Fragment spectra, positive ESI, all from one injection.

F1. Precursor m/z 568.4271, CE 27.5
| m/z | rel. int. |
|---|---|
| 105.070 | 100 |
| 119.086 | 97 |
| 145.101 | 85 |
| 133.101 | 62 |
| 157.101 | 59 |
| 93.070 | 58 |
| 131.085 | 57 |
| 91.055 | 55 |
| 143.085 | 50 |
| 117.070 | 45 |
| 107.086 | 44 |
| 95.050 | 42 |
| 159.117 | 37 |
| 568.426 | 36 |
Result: By mass alone: 159.117 C12H15+, 157.101 C12H13+, 145.101 C11H13+, 143.085 C11H11+, 133.101 C10H13+, 131.085 C10H11+, 119.086 C9H11+, 117.070 C9H9+, 107.086 C8H11+, 105.070 C8H9+, 95.050 C6H7O+, 93.070 C7H9+, 91.055 C7H7+. Possible markers: 91.055 (benzyl or tropylium).

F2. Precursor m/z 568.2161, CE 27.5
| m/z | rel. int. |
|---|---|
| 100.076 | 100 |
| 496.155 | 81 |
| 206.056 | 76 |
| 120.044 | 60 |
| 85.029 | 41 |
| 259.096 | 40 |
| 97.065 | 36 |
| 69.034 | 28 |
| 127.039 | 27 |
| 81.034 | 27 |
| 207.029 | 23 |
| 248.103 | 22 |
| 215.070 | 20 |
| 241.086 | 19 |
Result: By mass alone: 127.039 C6H7O3+, 100.076 C5H10NO+, 97.065 C6H9O+, 85.029 C4H5O2+, 81.034 C5H5O+.

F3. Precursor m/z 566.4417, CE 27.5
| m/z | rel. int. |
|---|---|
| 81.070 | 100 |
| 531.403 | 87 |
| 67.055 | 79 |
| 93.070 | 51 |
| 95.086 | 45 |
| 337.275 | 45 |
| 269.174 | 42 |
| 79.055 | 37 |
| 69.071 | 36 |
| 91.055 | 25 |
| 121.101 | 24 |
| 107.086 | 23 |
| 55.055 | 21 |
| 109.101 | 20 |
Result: Ion formula probably C33H60NO6+.
Peak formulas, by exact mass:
  55.055 = C4H7+
  67.055 = C5H7+
  69.071 = C5H9+
  79.055 = C6H7+
  81.070 = C6H9+
  91.055 = C7H7+
  93.070 = C7H9+
  95.086 = C7H11+
  107.086 = C8H11+
  109.101 = C8H13+
  121.101 = C9H13+
  269.174 = C15H25O4+

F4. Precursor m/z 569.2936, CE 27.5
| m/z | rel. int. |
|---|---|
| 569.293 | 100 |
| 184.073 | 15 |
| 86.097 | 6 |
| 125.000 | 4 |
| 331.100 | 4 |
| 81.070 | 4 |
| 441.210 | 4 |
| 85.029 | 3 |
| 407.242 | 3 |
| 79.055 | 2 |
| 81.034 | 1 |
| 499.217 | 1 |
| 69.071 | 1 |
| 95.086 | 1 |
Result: Precursor loses C6H10O5 to 407.242. By mass alone: 95.086 C7H11+, 86.097 C5H12N+, 81.070 C6H9+, 79.055 C6H7+.

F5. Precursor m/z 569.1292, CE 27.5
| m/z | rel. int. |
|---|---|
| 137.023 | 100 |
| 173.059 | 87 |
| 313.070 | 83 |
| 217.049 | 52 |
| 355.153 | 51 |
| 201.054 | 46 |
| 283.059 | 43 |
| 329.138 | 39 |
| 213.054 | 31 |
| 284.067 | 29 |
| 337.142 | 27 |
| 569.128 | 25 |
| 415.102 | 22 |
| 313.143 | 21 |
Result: Ion formula probably C28H25O13+. (p = 0.82).
Peak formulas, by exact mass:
  137.023 = C7H5O3+
  173.059 = C11H9O2+
  201.054 = C12H9O3+
  213.054 = C13H9O3+
  217.049 = C12H9O4+
  283.059 = C16H11O5+
  284.067 = C16H12O5+•
  313.070 = C17H13O6+
  415.102 = C21H19O9+
  569.128 = C28H25O13+ (precursor)

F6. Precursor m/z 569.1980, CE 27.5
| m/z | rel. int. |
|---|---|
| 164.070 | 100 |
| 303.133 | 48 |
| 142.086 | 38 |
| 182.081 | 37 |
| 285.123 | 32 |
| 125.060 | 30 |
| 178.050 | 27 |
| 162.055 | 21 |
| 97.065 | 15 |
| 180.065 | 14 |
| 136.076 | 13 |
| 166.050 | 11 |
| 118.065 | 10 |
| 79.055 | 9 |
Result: Ranked ion formulas (unconfirmed): C25H33N2O13+ 0.75. Under C25H33N2O13+: peaks explained: 303.133 C16H19N2O4+, 285.123 C16H17N2O3+, 182.081 C9H12NO3+, 180.065 C9H10NO3+, 178.050 C9H8NO3+, 166.050 C8H8NO3+, 164.070 C9H10NO2+, 162.055 C9H8NO2+, 142.086 C7H12NO2+, 136.076 C8H10NO+, 125.060 C7H9O2+, 118.065 C8H8N+, 97.065 C6H9O+, 79.055 C6H7+.

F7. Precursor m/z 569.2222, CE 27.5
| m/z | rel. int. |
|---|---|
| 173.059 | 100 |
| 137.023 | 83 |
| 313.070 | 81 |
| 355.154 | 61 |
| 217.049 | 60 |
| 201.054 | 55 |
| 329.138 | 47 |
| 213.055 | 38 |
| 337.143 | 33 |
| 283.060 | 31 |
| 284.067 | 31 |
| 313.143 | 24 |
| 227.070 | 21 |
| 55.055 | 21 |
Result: Ion formula probably C27H37O13+. (p = 0.79).
Peak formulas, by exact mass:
  55.055 = C4H7+
  137.023 = C7H5O3+
  173.059 = C11H9O2+
  201.054 = C12H9O3+
  213.055 = C13H9O3+
  217.049 = C12H9O4+
  227.070 = C14H11O3+
  283.060 = C16H11O5+
  284.067 = C16H12O5+•
  313.070 = C17H13O6+
  313.143 = C19H21O4+
  329.138 = C19H21O5+
  355.154 = C21H23O5+

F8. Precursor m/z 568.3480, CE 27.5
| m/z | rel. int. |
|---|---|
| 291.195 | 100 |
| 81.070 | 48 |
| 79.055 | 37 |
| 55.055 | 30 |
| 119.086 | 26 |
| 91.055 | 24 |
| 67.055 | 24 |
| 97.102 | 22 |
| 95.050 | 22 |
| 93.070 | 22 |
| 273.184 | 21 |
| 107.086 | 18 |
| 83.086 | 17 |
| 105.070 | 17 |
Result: Ranked ion formulas (unconfirmed): C30H50NO9+ 0.71. Under C30H50NO9+: fragments: 291.195 C18H27O3+, 273.184 C18H25O2+, 119.086 C9H11+, 107.086 C8H11+, 105.070 C8H9+, 97.102 C7H13+, 95.050 C6H7O+, 93.070 C7H9+, 91.055 C7H7+, 83.086 C6H11+, 81.070 C6H9+, 79.055 C6H7+, 67.055 C5H7+, 55.055 C4H7+.

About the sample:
Species named by the depositors: Alsophila spinulosa
MS platform: Q Exactive
Study: Reference metabolome of Alsophila spinulosa, several tissues, redundant spectra removed
